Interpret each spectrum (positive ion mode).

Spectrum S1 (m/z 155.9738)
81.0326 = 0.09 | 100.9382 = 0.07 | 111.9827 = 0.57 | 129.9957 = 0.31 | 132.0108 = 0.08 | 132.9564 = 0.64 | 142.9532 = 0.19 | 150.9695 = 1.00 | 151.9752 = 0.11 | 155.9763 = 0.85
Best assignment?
Reads as inorganic or metal-containing ion. Estimated probability 0.80. Eluted at 78 s.

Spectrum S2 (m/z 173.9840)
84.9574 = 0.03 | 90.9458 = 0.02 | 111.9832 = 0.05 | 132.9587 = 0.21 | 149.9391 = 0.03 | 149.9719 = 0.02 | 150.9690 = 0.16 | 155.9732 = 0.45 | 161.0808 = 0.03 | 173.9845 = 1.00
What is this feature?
Reads as inorganic or metal-containing ion. Estimated probability 0.80. Eluted at 78 s.

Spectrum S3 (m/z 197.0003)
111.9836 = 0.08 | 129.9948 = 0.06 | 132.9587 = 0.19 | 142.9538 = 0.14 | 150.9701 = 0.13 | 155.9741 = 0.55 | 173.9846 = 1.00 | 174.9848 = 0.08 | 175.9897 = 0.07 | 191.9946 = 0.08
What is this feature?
Reads as inorganic or metal-containing ion. Estimated probability 0.80. Eluted at 80 s.

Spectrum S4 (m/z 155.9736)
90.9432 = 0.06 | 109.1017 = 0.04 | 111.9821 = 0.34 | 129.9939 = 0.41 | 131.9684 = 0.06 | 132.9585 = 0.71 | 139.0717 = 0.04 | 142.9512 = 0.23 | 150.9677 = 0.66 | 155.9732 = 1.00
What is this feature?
Reads as inorganic or metal-containing ion. Estimated probability 0.80. Eluted at 81 s.

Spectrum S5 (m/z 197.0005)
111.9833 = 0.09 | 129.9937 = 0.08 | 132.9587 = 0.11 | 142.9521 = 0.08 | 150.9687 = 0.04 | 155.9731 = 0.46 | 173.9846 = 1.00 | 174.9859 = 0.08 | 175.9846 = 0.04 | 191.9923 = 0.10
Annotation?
Reads as inorganic or metal-containing ion. Estimated probability 0.80. Eluted at 83 s.

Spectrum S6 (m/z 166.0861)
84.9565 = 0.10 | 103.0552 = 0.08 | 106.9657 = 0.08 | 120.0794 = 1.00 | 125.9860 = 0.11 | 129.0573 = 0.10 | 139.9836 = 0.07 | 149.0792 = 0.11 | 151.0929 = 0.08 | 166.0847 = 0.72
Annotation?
The ion is C9H12NO2+. A better scan would help confirm this. Eluted at 88 s.

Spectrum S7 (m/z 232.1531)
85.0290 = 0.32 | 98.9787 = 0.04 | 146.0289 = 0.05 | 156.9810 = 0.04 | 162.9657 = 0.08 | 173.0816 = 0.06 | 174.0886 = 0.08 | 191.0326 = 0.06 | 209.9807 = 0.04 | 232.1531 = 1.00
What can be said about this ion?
The ion is C11H22NO4+. A better scan would help confirm this. Eluted at 89 s.

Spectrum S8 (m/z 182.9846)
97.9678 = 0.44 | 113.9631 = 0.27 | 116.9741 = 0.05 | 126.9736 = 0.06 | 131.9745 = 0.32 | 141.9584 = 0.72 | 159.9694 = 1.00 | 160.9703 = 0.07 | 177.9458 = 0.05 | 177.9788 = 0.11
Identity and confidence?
Reads as inorganic or metal-containing ion. Estimated probability 0.80. Eluted at 90 s.

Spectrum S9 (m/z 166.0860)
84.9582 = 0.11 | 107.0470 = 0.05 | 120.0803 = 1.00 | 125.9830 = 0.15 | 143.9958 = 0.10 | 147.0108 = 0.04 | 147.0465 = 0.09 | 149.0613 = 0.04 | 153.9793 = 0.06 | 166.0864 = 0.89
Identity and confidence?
Likely Phenylalanine, NC(Cc1ccccc1)C(=O)O (C9H11NO2, [M+H]+). A better scan would help confirm this. Estimated probability 0.82. Eluted at 91 s.
Structure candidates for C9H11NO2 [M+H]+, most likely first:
  Phenylalanine, NC(Cc1ccccc1)C(=O)O (82%)
  none of these (18%)
Peak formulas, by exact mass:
  m/z 166.0864 C9H12NO2+ precursor
  m/z 120.0803 C8H10N+ phenylalanine immonium

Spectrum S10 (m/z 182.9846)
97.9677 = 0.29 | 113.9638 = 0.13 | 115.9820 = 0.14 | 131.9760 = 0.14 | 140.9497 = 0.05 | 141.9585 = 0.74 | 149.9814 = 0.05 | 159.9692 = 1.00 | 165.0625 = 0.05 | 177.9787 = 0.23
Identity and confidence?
Reads as inorganic or metal-containing ion. Estimated probability 0.80. Eluted at 93 s.

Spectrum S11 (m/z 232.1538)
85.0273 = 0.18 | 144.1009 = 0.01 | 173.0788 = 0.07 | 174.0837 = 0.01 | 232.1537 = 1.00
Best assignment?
The ion is C11H22NO4+. A better scan would help confirm this. Estimated probability 0.94. Eluted at 96 s.
Peak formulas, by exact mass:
  m/z 232.1537 C11H22NO4+ precursor
  m/z 144.1009 C7H14NO2+ (C4H8O2 lost)
  m/z 85.0273 C4H5O2+

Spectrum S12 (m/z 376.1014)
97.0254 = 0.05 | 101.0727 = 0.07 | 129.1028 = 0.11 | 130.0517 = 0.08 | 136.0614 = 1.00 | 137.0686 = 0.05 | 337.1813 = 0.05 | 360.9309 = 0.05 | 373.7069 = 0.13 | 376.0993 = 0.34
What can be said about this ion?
Best ion formula, uncertain: C12H19N5O7P+. A better scan would help confirm this. Estimated probability 0.70. Eluted at 99 s.
Structure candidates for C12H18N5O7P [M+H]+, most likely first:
  CCOP(=O)(O)OCC1OC(n2cnc3c(N)ncnc32)C(O)C1O (21%)
  COP(=O)(OC)OCC1OC(n2cnc3c(N)ncnc32)C(O)C1O (8%)
  none of these (71%)
Peak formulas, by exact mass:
  m/z 376.0993 C12H19N5O7P+ precursor
  m/z 136.0614 C5H6N5+
  m/z 129.1028 C6H13N2O+

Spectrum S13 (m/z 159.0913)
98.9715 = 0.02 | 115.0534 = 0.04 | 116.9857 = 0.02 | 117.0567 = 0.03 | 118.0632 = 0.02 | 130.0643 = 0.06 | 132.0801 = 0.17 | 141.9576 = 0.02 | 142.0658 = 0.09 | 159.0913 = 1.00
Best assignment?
Likely formula C10H10N2 ([M+H]+, ion C10H11N2+). A better scan would help confirm this. Estimated probability 0.76. Eluted at 104 s.
Structure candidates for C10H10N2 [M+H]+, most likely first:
  1,2,3,4-tetrahydropyrrolo[2,3-b]indole, c1ccc2c3c([nH]c2c1)NCC3 (13%)
  none of these (87%)
Peak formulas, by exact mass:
  m/z 159.0913 C10H11N2+ precursor
  m/z 132.0801 C9H10N+ (HCN lost)
  m/z 130.0643 C9H8N+ (CH3N lost)
  m/z 117.0567 C8H7N+•
  m/z 115.0534 C9H7+ (CH4N2 lost)

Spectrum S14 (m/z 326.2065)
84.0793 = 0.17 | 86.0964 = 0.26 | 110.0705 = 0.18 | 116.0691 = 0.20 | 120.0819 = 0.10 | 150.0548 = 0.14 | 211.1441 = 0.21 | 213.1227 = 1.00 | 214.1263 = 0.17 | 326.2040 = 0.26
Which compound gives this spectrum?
Likely formula C16H27N3O4 ([M+H]+, ion C16H28N3O4+). Estimated probability 0.81. Eluted at 107 s.
Structure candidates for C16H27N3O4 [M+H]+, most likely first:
  Ile-Pro-Pro, CCC(C)C(N)C(=O)N1CCCC1C(=O)N1CCCC1C(=O)O (39%)
  Leu-Pro-Pro, CC(C)CC(N)C(=O)N1CCCC1C(=O)N1CCCC1C(=O)O (29%)
  none of these (32%)
Peak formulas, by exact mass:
  m/z 326.2040 C16H28N3O4+ precursor
  m/z 213.1227 C10H17N2O3+
  m/z 211.1441 C11H19N2O2+
  m/z 150.0548 C8H8NO2+
  m/z 110.0705 C5H8N3+
  m/z 86.0964 C5H12N+

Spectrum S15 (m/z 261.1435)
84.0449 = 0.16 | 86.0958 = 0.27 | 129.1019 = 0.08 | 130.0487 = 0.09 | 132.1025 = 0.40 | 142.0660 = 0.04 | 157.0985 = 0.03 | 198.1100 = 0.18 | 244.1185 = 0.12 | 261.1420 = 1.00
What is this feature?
Mass differences fit C5H8O4 to 129.1019. Low-mass fragments fit 132.1025 C6H14NO2+, 130.0487 C5H8NO3+, 86.0958 C5H12N+, 84.0449 C4H6NO+. No formula scored well. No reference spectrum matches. Eluted at 108 s.

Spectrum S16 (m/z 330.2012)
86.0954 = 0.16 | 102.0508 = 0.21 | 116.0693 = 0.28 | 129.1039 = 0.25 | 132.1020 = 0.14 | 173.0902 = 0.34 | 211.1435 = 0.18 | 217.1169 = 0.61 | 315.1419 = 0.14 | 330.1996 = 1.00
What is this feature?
Low-mass fragments fit 132.1020 C6H14NO2+, 86.0954 C5H12N+. No formula scored well. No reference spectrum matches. Eluted at 108 s.

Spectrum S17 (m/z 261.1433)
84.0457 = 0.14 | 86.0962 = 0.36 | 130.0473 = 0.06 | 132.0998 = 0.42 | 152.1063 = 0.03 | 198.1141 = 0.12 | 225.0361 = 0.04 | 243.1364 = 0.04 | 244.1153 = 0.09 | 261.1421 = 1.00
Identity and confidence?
Mass differences fit C5H7NO3 to 132.0998. Low-mass fragments fit 86.0962 C5H12N+. No formula scored well. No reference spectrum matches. Eluted at 109 s.

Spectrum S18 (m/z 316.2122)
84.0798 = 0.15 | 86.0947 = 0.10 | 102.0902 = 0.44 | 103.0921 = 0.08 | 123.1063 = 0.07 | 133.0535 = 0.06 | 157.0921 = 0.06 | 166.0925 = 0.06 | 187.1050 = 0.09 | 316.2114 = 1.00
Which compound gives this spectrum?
Best ion formula, uncertain: C16H30NO5+. A better scan would help confirm this. Eluted at 116 s.

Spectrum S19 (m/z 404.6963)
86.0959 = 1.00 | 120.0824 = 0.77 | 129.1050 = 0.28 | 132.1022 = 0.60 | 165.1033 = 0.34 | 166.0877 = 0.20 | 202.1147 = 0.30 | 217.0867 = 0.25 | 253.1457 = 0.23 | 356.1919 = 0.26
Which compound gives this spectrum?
Low-mass fragments fit 132.1022 C6H14NO2+, 86.0959 C5H12N+. No formula scored well. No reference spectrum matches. Eluted at 125 s.

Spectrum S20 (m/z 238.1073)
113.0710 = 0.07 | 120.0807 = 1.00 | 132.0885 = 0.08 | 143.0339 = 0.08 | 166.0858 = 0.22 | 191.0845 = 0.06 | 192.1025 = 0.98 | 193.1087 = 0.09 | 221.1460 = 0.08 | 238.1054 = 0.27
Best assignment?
Tentatively N-lactoyl-phenylalanine, CC(O)C(=O)NC(Cc1ccccc1)C(=O)O or a related isomer (C12H15NO4, [M+H]+). Estimated probability 0.60. Eluted at 131 s.
Structure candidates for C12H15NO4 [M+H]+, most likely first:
  N-lactoyl-phenylalanine, CC(O)C(=O)NC(Cc1ccccc1)C(=O)O (20%)
  3-hydroxypropionyl phenylalanine, O=C(CCO)NC(Cc1ccccc1)C(=O)O (6%)
  none of these (74%)
Peak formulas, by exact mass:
  m/z 238.1054 C12H16NO4+ precursor
  m/z 192.1025 C11H14NO2+ (CH2O2 lost)
  m/z 166.0858 C9H12NO2+ (C3H4O2 lost)
  m/z 143.0339 C6H7O4+ (C6H9N lost)
  m/z 120.0807 C8H10N+

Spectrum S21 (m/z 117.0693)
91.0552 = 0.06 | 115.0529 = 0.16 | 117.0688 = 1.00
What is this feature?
Best ion formula, uncertain: C9H9+. A better scan would help confirm this. Eluted at 136 s.

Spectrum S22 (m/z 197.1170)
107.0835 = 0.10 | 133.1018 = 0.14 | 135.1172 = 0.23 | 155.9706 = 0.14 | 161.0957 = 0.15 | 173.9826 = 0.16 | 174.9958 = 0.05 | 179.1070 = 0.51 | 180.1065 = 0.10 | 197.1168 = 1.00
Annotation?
Likely Loliolide, CC1(C)CC(O)CC2(C)OC(=O)C=C12 (C11H16O3, [M+H]+). Estimated probability 0.84. Eluted at 136 s.
Structure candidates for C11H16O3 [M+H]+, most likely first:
  Loliolide, CC1(C)CC(O)CC2(C)OC(=O)C=C12 (84%)
  none of these (16%)
Peak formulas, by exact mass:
  m/z 197.1168 C11H17O3+ precursor
  m/z 179.1070 C11H15O2+ (H2O lost)
  m/z 161.0957 C11H13O+ (2 H2O lost)
  m/z 135.1172 C10H15+ (CH2O3 lost)
  m/z 133.1018 C10H13+ (CH2O2 + H2O lost)

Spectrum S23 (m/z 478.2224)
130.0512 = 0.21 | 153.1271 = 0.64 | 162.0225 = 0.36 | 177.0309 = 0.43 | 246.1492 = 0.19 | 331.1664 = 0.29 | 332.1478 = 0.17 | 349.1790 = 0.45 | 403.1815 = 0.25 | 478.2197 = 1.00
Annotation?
Mass differences fit C5H7NO3 to 349.1790. No formula scored well. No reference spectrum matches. Eluted at 137 s.

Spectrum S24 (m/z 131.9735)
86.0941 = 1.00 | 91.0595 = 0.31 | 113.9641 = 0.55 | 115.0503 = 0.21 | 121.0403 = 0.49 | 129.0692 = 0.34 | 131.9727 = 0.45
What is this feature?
Reads as iron adduct ion (FeC2H6NO2+). A better scan would help confirm this. Estimated probability 0.93. Eluted at 146 s.

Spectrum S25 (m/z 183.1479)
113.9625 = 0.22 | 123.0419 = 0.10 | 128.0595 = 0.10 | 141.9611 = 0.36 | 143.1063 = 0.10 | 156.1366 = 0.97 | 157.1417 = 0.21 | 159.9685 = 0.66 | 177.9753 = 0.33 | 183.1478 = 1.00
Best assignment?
The ion is C10H19N2O+. A better scan would help confirm this. Some main peaks are unassigned, so the spectrum may be mixed. Eluted at 151 s.

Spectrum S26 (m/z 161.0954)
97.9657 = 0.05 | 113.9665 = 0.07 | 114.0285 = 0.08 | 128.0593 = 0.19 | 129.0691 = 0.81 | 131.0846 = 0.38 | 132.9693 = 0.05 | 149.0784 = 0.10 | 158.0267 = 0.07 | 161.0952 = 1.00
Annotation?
Best ion formula, uncertain: C11H13O+. May be an in-source fragment. Estimated probability 0.68. Eluted at 157 s.
Peak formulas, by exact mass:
  m/z 161.0952 C11H13O+ precursor
  m/z 131.0846 C10H11+ (CH2O lost)
  m/z 129.0691 C10H9+ (CH4O lost)

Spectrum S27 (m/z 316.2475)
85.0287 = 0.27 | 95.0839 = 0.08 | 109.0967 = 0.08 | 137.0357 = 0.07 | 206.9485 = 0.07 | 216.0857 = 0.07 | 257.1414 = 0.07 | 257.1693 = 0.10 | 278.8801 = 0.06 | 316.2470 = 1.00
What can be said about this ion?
Best ion formula, uncertain: C17H34NO4+. Eluted at 173 s.

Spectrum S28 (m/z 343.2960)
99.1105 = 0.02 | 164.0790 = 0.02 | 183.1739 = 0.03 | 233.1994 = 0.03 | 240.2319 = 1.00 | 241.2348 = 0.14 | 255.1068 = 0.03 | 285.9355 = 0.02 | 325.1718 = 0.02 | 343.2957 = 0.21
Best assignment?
The ion is C19H39N2O3+. A better scan would help confirm this. Estimated probability 0.97. Eluted at 181 s.
Peak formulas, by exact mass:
  m/z 343.2957 C19H39N2O3+ precursor
  m/z 240.2319 C15H30NO+

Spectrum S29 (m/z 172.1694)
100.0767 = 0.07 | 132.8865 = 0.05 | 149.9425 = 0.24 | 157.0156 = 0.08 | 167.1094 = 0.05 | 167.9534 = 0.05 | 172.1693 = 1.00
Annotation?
Best ion formula, uncertain: C10H22NO+. Eluted at 181 s.

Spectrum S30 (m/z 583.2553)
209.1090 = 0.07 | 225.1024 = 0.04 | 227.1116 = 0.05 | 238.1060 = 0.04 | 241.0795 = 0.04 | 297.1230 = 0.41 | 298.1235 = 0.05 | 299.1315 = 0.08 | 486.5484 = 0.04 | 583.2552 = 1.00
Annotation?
Best ion formula, uncertain: C33H35N4O6+. Estimated probability 0.85. Eluted at 188 s.
Structure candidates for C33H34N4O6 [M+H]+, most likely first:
  C=CC1=C(C)C(=O)NC1=Cc1[nH]c(Cc2[nH]c3c(c2CCC(=O)O)C(C)C2=C(C=C)C(=O)NC2=C3)c(CCC(=O)O)c1C (13%)
  C=Cc1c(C=C2NC(=O)C(CCC(=O)O)=C2C)[nH]c(C=c2[nH]c(=CC3=NC(=O)C(CCC(=O)O)=C3C)c(C)c2C=C)c1C (3%)
  none of these (84%)
Peak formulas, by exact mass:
  m/z 583.2552 C33H35N4O6+ precursor
  m/z 297.1230 C17H17N2O3+
  m/z 238.1060 C12H16NO4+
  m/z 225.1024 C14H13N2O+

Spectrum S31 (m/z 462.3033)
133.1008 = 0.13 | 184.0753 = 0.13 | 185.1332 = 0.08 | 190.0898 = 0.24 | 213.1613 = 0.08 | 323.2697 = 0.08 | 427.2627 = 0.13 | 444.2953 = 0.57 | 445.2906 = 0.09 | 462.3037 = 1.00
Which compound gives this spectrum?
Low-mass fragments fit 133.1008 C10H13+. No formula scored well. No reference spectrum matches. Eluted at 193 s.

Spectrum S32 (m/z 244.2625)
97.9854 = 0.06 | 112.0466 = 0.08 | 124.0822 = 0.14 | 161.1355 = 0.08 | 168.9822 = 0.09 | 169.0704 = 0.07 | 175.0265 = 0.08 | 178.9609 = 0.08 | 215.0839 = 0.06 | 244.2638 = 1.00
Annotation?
Best ion formula, uncertain: C15H34NO+. A better scan would help confirm this. Eluted at 193 s.

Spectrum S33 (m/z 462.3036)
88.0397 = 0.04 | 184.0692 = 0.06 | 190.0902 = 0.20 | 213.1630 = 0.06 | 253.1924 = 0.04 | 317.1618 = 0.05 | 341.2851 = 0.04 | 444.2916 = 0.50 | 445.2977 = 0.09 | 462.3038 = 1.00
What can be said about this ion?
Best ion formula, uncertain: C27H44NO3S+. Estimated probability 0.57. Eluted at 194 s.
Peak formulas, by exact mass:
  m/z 462.3038 C27H44NO3S+ precursor
  m/z 444.2916 C27H42NO2S+ (H2O lost)
  m/z 213.1630 C16H21+
  m/z 190.0902 C8H16NO2S+
  m/z 88.0397 C3H6NO2+

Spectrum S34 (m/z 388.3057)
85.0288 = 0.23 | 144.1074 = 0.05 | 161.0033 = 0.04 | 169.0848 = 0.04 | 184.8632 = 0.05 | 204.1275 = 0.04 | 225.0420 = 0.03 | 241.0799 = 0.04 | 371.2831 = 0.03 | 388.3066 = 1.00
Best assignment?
Best ion formula, uncertain: C21H42NO5+. Eluted at 194 s.

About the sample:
Organism or sample type: Mus musculus
MS platform: Bruker impact HD (Q-TOF)
Study design: Metabolomics of maternal and fetal tissues and biofluids in a mouse maternal immune stimulation (MIA) model at embryonic day 17.5. Dams were injected with saline or poly(I:C), and many organs were sampled to study the fetomaternal metabolome and the microbiome's role.
Preparation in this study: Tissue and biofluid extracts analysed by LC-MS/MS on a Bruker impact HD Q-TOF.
Sample metadata: time: embryonic day 17.5
Dataset: Maternal and fetal metabolites during MIA (mouse) E17.5
MassIVE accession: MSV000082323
